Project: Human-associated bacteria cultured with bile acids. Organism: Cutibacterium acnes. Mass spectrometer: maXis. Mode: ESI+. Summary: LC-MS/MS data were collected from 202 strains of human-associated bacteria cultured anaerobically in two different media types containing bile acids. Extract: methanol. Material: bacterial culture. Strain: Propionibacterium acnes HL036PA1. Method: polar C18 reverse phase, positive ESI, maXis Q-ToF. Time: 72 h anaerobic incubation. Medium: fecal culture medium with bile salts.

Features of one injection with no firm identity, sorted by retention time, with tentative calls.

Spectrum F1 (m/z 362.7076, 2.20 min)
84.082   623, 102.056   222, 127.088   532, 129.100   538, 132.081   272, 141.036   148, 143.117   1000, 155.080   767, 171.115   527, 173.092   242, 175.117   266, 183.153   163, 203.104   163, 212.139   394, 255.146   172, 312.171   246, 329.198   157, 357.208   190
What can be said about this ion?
Low-mass fragments fit 132.081 C9H10N+, 102.056 C4H8NO2+, 84.082 C5H10N+.

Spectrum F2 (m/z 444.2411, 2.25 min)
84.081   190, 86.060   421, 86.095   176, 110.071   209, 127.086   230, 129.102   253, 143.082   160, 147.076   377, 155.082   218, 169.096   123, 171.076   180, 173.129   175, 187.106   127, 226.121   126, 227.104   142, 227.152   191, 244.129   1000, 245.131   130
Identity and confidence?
Low-mass fragments fit 171.076 C7H11N2O3+, 147.076 C5H11N2O3+, 86.060 C4H8NO+, 84.081 C5H10N+.

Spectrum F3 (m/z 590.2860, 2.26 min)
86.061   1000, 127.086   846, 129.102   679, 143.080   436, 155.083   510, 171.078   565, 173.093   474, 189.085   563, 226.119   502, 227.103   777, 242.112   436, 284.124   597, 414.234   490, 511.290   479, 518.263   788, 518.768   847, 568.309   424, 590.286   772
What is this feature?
Low-mass fragments fit 86.061 C4H8NO+.

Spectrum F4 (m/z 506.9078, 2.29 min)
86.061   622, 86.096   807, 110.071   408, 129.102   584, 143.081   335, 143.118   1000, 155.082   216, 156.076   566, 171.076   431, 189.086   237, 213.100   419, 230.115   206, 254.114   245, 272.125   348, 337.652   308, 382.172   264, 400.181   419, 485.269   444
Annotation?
Low-mass fragments fit 171.076 C7H11N2O3+, 156.076 C6H10N3O2+, 143.081 C6H11N2O2+, 86.096 C5H12N+, 86.061 C4H8NO+.

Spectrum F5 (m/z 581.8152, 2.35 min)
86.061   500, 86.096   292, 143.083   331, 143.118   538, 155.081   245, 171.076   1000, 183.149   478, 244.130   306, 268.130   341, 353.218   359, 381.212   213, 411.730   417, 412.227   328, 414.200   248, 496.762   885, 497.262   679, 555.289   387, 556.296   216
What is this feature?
Low-mass fragments fit 171.076 C7H11N2O3+, 143.118 C7H15N2O+, 86.096 C5H12N+, 86.061 C4H8NO+.

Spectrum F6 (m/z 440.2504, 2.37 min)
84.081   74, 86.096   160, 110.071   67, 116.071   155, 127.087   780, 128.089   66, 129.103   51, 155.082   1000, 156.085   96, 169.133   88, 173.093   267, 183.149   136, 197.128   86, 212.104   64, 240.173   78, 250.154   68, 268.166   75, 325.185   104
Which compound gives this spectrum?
Tentatively CC(C)CC(NC(=O)C1CCCN1C(=O)CN)C(=O)NCC(=O)N1CCCC1C(=O)O or a related isomer (C20H33N5O6, [M+H]+). Likely class: Polypeptides. Estimated probability 0.51.
Candidates for C20H33N5O6 [M+H]+, with the chance of each: 39% CC(C)CC(NC(=O)C1CCCN1C(=O)CN)C(=O)NCC(=O)N1CCCC1C(=O)O; 15% CCC(C)C(NC(=O)C1CCCN1C(=O)CN)C(=O)NCC(=O)N1CCCC1C(=O)O; 46% none of these
Peak assignments: 84.081 C5H10N+; 86.096 C5H12N+; 110.071 C5H8N3+; 116.071 C5H10NO2+; 127.087 C6H11N2O+; 129.103 C6H13N2O+; 155.082 C7H11N2O2+; 169.133 C9H17N2O+; 173.093 C7H13N2O3+; 183.149 C10H19N2O+; 197.128 C10H17N2O2+; 240.173 C17H22N+; 250.154 C13H20N3O2+ loss of C7H14N2O4; 268.166 C13H22N3O3+ loss of C7H12N2O3; 325.185 C15H25N4O4+ loss of C5H9NO2

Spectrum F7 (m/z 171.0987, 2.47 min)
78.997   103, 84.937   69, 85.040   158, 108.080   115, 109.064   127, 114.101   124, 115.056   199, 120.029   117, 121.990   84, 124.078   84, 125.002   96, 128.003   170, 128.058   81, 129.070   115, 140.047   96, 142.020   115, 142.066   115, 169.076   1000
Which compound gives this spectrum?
No annotation.

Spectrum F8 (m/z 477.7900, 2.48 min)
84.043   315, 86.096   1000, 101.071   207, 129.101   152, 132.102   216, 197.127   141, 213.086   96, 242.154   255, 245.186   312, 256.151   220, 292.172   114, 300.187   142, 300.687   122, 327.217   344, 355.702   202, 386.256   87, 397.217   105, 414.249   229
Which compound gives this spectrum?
Low-mass fragments fit 101.071 C4H9N2O+, 86.096 C5H12N+.

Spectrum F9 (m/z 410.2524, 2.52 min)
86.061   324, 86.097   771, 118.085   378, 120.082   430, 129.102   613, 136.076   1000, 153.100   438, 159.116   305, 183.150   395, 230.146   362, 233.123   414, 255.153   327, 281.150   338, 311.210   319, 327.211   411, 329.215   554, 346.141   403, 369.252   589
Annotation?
Low-mass fragments fit 159.116 C12H15+, 136.076 C8H10NO+, 120.082 C8H10N+, 86.097 C5H12N+, 86.061 C4H8NO+.

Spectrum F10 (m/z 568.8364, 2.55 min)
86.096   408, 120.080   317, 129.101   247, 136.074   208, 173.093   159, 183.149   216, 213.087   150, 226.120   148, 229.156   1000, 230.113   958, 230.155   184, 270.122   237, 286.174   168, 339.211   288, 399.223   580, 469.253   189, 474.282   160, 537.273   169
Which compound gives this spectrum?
Low-mass fragments fit 120.080 C8H10N+, 86.096 C5H12N+.

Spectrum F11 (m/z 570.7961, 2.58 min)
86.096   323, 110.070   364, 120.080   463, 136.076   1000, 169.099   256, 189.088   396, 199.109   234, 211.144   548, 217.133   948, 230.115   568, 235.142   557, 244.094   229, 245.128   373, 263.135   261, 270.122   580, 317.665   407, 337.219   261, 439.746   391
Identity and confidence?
Low-mass fragments fit 136.076 C8H10NO+, 86.096 C5H12N+.

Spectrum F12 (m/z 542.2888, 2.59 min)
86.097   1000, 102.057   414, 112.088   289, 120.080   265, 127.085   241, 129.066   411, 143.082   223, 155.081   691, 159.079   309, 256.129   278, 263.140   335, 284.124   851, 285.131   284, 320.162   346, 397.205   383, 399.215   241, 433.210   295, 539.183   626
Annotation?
Low-mass fragments fit 120.080 C8H10N+, 86.097 C5H12N+.

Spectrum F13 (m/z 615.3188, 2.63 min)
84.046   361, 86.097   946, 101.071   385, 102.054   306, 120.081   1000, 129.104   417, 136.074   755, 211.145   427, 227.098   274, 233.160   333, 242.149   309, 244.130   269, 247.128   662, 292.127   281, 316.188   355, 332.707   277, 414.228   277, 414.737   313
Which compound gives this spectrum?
Low-mass fragments fit 120.081 C8H10N+, 102.054 C4H8NO2+, 101.071 C4H9N2O+, 86.097 C5H12N+.

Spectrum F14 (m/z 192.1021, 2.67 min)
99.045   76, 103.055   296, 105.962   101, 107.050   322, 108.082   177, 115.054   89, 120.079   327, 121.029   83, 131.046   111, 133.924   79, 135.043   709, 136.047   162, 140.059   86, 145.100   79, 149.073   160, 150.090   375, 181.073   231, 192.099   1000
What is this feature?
Low-mass fragments fit 115.054 C9H7+, 107.050 C7H7O+, 103.055 C8H7+, 99.045 C5H7O2+.

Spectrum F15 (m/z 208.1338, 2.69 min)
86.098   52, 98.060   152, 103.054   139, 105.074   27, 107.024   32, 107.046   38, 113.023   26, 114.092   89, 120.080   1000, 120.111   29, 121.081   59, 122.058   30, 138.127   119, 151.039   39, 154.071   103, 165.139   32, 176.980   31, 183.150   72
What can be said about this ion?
Ion formula C12H18NO2+; adduct and structure open. A better scan would help confirm this. Estimated probability 0.98.
Peak assignments: 98.060 C5H8NO+ loss of C7H10O; 103.054 C8H7+ loss of C4H11NO2; 120.080 C8H10N+ loss of C4H8O2; 138.127 C9H16N+ loss of C3H2O2
